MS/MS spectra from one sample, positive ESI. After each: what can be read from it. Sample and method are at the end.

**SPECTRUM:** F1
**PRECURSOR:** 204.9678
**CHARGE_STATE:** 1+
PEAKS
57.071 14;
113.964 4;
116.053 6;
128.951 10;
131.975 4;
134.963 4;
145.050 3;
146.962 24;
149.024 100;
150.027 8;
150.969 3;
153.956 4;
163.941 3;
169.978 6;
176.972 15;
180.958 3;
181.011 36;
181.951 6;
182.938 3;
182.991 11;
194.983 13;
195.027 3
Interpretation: Likely inorganic or metal-containing ion. RT 782 s.

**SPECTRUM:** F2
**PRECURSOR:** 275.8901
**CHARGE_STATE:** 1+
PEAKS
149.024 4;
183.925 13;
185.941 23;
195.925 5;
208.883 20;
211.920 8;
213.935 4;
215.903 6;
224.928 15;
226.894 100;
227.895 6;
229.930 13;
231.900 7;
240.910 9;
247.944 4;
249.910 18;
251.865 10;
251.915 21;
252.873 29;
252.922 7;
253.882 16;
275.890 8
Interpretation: Likely inorganic or metal-containing ion. RT 779 s.

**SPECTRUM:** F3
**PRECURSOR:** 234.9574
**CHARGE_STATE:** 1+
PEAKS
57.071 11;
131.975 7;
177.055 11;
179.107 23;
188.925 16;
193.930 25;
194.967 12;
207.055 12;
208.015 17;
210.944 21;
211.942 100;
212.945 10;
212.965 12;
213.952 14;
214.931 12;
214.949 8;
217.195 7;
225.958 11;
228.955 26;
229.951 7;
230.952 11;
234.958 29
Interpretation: Likely inorganic or metal-containing ion. RT 779 s.

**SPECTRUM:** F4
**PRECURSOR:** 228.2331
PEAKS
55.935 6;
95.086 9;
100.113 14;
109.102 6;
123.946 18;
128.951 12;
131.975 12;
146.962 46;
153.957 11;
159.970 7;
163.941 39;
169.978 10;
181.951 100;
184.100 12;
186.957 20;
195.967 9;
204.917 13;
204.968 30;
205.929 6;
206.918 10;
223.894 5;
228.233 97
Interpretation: Ion formula probably C14H30NO+. Much of the strong signal is not assigned to this ion. RT 781 s.

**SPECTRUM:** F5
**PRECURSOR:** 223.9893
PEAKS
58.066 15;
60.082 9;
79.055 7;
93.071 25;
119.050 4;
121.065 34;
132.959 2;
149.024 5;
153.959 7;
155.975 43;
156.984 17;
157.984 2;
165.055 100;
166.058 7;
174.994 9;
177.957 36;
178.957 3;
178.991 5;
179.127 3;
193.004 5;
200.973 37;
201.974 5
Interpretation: Likely inorganic or metal-containing ion. This scan alone may not settle the call. RT 780 s.

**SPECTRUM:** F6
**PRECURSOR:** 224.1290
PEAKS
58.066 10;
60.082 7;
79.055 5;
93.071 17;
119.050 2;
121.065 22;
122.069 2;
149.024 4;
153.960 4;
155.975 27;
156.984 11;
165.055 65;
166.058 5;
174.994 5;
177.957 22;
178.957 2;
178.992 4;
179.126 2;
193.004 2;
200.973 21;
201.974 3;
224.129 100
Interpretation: Ion formula probably C12H18NO3+. RT 783 s.
Assigned peaks: m/z 224.129 C12H18NO3+ (precursor); m/z 165.055 C9H9O3+ loss of C3H9N; m/z 121.065 C8H9O+; m/z 93.071 C7H9+; m/z 79.055 C6H7+; m/z 60.082 C3H10N+; m/z 58.066 C3H8N+

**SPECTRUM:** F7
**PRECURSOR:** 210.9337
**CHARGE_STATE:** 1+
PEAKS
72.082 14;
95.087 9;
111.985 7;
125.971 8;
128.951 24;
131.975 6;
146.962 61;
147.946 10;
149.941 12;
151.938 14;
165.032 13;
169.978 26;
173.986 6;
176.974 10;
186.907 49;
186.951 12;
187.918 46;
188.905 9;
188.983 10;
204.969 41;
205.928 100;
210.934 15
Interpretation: Likely inorganic or metal-containing ion. RT 782 s.

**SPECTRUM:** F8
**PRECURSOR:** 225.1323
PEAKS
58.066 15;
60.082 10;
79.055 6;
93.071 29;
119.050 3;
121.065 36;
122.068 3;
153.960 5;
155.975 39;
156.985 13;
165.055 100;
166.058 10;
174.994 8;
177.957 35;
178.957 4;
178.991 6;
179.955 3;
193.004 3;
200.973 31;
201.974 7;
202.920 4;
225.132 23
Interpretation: Ion formula probably C12H18NO3+. What was isolated is the M+1 isotope of that ion. RT 781 s.

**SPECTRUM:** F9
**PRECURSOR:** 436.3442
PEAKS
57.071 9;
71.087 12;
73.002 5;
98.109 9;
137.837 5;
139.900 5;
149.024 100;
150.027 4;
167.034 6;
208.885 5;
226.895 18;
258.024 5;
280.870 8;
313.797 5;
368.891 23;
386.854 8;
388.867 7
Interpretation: Ion formula probably C26H46NO4+. This scan alone may not settle the call. RT 779 s.
Assigned peaks: m/z 149.024 C8H5O3+; m/z 71.087 C5H11+; m/z 57.071 C4H9+

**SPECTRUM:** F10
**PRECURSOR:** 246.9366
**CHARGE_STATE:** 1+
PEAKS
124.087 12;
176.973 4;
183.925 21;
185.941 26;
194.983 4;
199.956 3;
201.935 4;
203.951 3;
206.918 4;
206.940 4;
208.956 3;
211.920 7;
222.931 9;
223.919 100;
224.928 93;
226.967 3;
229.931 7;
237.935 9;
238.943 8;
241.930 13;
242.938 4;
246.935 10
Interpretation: Likely inorganic or metal-containing ion. RT 780 s.

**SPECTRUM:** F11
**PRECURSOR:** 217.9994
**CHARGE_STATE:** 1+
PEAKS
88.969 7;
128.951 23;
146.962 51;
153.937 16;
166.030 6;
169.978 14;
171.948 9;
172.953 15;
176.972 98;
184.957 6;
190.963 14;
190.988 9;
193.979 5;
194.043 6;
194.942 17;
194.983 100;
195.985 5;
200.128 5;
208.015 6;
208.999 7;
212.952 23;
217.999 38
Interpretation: Likely inorganic or metal-containing ion. RT 779 s.

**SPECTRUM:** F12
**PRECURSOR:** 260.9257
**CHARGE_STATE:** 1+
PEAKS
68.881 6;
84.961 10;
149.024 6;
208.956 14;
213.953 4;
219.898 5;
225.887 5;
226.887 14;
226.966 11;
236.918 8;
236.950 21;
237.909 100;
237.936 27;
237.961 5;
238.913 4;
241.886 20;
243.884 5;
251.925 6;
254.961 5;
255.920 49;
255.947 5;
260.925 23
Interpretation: Likely inorganic or metal-containing ion. RT 783 s.

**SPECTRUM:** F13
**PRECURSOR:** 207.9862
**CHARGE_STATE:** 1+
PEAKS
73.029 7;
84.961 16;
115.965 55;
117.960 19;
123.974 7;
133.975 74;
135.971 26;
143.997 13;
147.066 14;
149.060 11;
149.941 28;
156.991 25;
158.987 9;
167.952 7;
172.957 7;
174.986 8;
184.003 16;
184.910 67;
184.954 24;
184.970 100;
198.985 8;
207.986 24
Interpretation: Likely inorganic or metal-containing ion. RT 778 s.

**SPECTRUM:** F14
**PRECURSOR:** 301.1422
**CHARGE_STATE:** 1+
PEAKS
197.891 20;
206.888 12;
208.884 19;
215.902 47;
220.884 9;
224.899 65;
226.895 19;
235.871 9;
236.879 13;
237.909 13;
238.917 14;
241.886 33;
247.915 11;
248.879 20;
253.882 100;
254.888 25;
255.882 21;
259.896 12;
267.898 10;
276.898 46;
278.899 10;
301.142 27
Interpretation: Ion formula probably C16H22NaO4+. This ion alone may not settle the call. Much of the strong signal is not assigned to this ion. RT 780 s.

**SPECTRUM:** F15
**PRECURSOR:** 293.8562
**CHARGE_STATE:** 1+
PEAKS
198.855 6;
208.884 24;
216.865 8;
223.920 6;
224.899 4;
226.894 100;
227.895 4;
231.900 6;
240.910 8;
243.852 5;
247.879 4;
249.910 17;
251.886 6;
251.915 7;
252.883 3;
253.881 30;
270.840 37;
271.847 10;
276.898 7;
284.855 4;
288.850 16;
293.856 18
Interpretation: Likely inorganic or metal-containing ion. RT 782 s.

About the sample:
Organism: Mus musculus
Acquired on: Q Exactive Plus
Treatment: untreated control
Material: cells
Dose: 0
Strain: Neuro-2a
Data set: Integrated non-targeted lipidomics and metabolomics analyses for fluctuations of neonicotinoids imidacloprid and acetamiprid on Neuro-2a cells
